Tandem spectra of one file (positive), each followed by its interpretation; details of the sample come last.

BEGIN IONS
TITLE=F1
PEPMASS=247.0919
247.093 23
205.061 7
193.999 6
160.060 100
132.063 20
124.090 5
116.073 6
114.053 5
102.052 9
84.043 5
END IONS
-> Tentative composition C9H15N2O6+. This spectrum alone may not be enough to confirm it. Confidence 0.79. Retention 0.5 min.

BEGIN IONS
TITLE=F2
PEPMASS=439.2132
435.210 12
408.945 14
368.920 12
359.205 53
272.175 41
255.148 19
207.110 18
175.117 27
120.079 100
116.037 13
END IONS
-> Small ions: 120.079 C8H10N+. Possible markers: 120.079 (phenylalanine immonium). Retention 2.3 min.

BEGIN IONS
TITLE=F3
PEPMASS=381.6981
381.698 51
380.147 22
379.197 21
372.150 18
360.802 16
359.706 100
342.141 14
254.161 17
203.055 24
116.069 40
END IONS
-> Small ions: 116.069 C5H10NO2+. Retention 2.3 min.

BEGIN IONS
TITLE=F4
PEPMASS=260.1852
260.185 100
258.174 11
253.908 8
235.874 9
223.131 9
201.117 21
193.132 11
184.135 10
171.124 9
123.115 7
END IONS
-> Tentative composition C13H26NO4+. This scan alone may not settle the call. Retention 2.6 min.

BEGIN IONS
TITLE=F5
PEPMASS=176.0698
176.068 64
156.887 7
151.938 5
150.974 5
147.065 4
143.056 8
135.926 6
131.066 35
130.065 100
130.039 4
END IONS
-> Mass differences fit CH2O2 to 130.065. Small ions: 130.065 C9H8N+. Possible markers: 130.065 (indole methylene). Retention 2.8 min.

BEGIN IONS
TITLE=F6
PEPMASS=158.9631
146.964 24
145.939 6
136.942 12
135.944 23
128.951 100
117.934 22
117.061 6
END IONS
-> Reads as inorganic or metal-containing ion. Confidence 0.80. Retention 2.9 min.

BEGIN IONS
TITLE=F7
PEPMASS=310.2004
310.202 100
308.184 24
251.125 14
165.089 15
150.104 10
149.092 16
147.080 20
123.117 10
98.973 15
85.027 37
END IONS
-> Tentative composition C17H28NO4+. Retention 3.0 min.

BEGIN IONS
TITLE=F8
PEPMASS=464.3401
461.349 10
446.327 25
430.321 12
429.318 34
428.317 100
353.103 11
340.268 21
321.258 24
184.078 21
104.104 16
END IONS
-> Mass differences fit H2O to 446.327, 2 H2O to 428.317. Retention 4.0 min.

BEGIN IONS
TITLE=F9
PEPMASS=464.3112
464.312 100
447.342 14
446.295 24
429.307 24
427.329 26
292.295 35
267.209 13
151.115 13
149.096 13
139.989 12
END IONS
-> Small ions: 149.096 C10H13O+. Retention 4.5 min.

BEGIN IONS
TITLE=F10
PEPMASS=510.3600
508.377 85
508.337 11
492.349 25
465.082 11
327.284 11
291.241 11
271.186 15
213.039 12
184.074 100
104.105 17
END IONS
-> Mass differences fit H2O to 492.349. Retention 4.5 min.

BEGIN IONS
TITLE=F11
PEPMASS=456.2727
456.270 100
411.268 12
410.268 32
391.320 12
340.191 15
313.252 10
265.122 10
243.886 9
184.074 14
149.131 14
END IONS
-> Mass differences fit CH2O2 to 410.268. Small ions: 149.131 C11H17+. Retention 4.7 min.

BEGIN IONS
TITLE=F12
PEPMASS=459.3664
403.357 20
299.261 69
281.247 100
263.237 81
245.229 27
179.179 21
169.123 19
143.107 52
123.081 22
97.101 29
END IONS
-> Small ions: 169.123 C10H17O2+, 143.107 C8H15O2+, 97.101 C7H13+. Retention 5.0 min.

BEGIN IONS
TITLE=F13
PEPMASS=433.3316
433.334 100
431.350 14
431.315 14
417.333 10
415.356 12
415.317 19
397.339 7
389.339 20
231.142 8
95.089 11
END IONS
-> Mass differences fit CO2 to 389.339. Retention 5.1 min.

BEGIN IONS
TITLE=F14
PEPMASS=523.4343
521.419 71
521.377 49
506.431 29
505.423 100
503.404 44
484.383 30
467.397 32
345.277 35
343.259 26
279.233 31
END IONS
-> Mass differences fit H2O to 505.423. Tentative composition C32H59O5+. Some main peaks are unassigned, so the spectrum may be mixed. Retention 5.2 min.

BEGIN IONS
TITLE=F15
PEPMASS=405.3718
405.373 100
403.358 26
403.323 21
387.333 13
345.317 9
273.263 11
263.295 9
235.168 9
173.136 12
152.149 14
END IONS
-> Unknown. Retention 5.4 min.

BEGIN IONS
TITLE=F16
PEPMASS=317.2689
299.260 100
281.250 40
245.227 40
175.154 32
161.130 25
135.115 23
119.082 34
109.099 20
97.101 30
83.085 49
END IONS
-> Tentative composition C18H37O4+. Retention 5.5 min.

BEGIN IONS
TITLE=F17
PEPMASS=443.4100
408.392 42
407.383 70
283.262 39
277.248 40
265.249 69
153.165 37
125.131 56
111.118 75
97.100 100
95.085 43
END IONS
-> Tentative composition C27H55O4+. Retention 5.7 min.

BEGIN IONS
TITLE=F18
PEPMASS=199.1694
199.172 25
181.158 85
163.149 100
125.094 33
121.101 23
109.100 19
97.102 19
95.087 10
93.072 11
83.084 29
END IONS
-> Mass differences fit H2O to 181.158, 2 H2O to 163.149. Composition C12H23O2+; not identified further. This scan alone may not settle the call. Retention 5.8 min.

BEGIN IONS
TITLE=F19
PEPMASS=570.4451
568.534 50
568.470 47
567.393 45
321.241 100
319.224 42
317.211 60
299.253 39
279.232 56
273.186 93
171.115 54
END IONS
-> Unknown. Retention 6.1 min.

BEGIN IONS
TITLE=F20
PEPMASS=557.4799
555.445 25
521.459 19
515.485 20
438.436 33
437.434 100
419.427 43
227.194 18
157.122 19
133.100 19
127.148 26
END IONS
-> Mass differences fit 2 H2O to 521.459. Small ions: 157.122 C9H17O2+, 133.100 C10H13+, 127.148 C9H19+. Retention 6.1 min.

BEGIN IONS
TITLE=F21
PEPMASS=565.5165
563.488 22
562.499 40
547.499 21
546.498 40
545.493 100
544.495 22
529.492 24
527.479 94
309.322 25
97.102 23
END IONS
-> Mass differences fit 2 H2O to 529.492. Tentative composition C36H69O4+. This scan alone may not settle the call. Retention 6.1 min.

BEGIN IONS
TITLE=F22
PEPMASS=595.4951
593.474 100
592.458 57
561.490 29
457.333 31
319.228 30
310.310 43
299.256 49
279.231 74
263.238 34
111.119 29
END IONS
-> Not annotated. Retention 6.2 min.

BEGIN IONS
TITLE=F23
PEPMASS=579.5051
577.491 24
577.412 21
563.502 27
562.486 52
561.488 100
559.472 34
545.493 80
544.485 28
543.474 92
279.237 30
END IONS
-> Not annotated. Retention 6.3 min.

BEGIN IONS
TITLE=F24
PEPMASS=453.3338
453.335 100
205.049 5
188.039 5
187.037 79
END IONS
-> Tentative composition C28H46NaO3+. Confidence 0.58. Retention 6.5 min.
Possible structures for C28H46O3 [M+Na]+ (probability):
  Cc1c(O)cc2c(c1C=O)OC(C)(CCCC(C)CCCC(C)CCCC(C)C)CC2 0.11
  Cc1cc(O)c(C=O)c2c1OC(C)(CCCC(C)CCCC(C)CCCC(C)C)CC2 0.10
  CC(=O)c1c(O)ccc2c1OC(C)(CCCC(C)CCCC(C)CCCC(C)C)CC2 0.06
  CC(=O)c1cc2c(cc1O)OC(C)(CCCC(C)CCCC(C)CCCC(C)C)CC2 0.04
  other 0.69

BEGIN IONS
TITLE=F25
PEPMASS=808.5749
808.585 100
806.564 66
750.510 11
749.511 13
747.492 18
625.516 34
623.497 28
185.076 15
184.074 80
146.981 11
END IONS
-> Tentative composition C46H81NO8P+. What was isolated is the M+2 isotope of that ion. Confidence 0.50. Retention 6.6 min.

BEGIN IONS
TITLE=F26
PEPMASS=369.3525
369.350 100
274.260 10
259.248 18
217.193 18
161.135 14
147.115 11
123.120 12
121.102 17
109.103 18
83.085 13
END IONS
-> Composition C27H45+; not identified further. This scan alone may not settle the call. Retention 6.9 min.

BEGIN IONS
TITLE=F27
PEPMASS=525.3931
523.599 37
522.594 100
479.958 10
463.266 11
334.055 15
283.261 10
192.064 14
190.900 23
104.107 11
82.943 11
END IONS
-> Small ions: 104.107 C5H14NO+. Retention 7.1 min.

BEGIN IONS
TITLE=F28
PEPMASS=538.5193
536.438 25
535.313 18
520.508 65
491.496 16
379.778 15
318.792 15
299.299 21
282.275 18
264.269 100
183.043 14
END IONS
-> Mass differences fit H2O to 520.508. Tentative composition C34H68NO3+. Some main peaks are unassigned, so the spectrum may be mixed. Retention 7.2 min.

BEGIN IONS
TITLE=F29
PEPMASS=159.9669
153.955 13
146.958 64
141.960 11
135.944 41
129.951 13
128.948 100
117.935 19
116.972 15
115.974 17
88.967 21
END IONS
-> Reads as inorganic or metal-containing ion. Confidence 0.80. Retention 7.6 min.

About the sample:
Species: Homo sapiens
Mass spectrometer: maXis
Preparation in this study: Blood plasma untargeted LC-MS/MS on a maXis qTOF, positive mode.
Sample: time: 000 min after dosing; method: LC-MS/MS positive mode maXis; treatment: probe drugs (omeprazole, dextromethorphan, caffeine, midazolam); material: blood plasma; clinical group: before antibiotics
Title: INN - Drug Metabolism Blood
